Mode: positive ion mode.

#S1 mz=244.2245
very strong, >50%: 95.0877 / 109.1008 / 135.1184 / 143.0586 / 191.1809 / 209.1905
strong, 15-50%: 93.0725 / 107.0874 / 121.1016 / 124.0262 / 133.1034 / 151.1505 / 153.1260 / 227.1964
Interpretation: Not annotated. Elutes at 51 s.

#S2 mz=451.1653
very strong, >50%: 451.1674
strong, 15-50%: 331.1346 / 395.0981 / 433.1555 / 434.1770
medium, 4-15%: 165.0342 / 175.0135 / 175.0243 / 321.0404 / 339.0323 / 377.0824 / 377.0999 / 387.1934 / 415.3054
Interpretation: Neutral losses: H2O to 433.1555. Candidate ion formulas, none certain: C21H28N2O7P+ (68% of fragment height). Elutes at 55 s.

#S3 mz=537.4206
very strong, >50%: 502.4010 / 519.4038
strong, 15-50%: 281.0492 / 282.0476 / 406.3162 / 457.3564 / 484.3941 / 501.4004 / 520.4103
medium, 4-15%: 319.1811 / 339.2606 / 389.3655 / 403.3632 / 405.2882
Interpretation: Neutral losses: 2 H2O to 501.4004. Elutes at 82 s.

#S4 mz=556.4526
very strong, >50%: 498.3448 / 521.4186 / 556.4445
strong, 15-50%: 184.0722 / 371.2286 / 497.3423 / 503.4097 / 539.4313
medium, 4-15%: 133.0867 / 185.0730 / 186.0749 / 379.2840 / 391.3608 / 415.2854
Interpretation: Neutral losses: H2O + NH3 to 521.4186. Low-mass fragments fit 133.0867 C6H13O3+. Elutes at 85 s.

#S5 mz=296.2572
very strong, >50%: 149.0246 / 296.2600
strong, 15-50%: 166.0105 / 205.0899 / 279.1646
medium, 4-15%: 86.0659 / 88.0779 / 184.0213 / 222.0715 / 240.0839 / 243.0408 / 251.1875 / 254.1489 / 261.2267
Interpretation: Best ion formula, uncertain: C18H34NO2+. A better scan would help confirm this. Elutes at 87 s.

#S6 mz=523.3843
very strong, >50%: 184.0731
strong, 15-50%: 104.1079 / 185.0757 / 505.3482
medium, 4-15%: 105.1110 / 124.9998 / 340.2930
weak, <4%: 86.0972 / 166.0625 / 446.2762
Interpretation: A weak lead: LPC O-18:2, C26H52NO6P, [M+NH4]+. Estimated probability 0.53. Elutes at 102 s.
Annotated peaks: m/z 184.0731 C5H15NO4P+ | m/z 124.9998 C2H6O4P+ | m/z 104.1079 C5H14NO+

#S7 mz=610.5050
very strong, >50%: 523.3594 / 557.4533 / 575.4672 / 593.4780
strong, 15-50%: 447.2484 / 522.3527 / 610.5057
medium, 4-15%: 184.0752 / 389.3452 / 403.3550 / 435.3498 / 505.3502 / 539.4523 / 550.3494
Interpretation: Ion C36H68NO6+, likely [M+NH4]+ of C36H64O6; structure open. Estimated probability 0.90. Elutes at 103 s.
Annotated peaks: m/z 610.5057 C36H68NO6+ precursor | m/z 593.4780 C36H65O6+ | m/z 575.4672 C36H63O5+ | m/z 557.4533 C36H61O4+ | m/z 435.3498 C27H47O4+ | m/z 403.3550 C27H47O2+ | m/z 184.0752 C12H10NO+

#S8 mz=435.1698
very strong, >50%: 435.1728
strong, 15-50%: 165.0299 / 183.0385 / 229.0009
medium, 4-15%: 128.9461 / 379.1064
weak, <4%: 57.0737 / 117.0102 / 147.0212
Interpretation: The ion is C19H33O7P2+. A better scan would help confirm this. Elutes at 110 s.

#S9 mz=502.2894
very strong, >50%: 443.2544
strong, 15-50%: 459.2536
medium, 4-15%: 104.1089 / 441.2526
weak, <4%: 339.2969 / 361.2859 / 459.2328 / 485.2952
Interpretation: Likely the lipid LPE 18:1 (C23H46NO7P, [M+Na]+). Estimated probability 0.77. Elutes at 112 s.

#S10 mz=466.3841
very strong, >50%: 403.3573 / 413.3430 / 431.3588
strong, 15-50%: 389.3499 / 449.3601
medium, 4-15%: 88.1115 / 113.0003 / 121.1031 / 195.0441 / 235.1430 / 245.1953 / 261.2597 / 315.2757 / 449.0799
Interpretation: Neutral losses: NH3 to 449.3601. Low-mass fragments fit 88.1115 C5H14N+. Elutes at 115 s.

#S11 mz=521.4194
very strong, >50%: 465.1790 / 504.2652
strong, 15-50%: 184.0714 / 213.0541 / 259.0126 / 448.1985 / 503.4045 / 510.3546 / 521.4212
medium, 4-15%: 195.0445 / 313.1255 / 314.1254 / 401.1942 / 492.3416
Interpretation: Best ion formula, uncertain: C32H57O5+. Some main peaks are unassigned, so the spectrum may be mixed. Elutes at 118 s.

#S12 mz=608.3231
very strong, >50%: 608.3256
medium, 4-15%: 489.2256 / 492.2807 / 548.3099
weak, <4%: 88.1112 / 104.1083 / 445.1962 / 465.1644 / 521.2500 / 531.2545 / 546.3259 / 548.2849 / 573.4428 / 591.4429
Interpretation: Low-mass fragments fit 104.1083 C5H14NO+, 88.1112 C5H14N+. Often a marker: 104.1083 (choline); isomers are possible. Elutes at 122 s.

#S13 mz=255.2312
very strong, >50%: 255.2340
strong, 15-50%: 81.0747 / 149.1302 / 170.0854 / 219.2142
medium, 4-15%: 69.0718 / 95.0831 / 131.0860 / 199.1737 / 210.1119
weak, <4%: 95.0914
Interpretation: Best ion formula, uncertain: C16H31O2+. A better scan would help confirm this. Elutes at 128 s.

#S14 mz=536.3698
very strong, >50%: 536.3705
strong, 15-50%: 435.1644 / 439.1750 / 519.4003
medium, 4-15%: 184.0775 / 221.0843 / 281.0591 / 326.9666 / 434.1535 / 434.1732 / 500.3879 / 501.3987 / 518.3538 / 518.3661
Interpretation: Best ion formula, uncertain: C27H55NO7P+. Elutes at 129 s.

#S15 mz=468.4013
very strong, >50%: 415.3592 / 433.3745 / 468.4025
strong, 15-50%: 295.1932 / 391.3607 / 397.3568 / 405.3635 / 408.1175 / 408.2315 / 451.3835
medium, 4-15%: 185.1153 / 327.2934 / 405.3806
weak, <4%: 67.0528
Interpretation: Best ion formula, uncertain: C28H54NO4+. A better scan would help confirm this. Elutes at 131 s.

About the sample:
Run type: pooled QC
Method: positive ion mode
Dataset: Metabolomics Workbench ST000675 - GNPS - Effects of rosiglitazone treatment on lipid composition
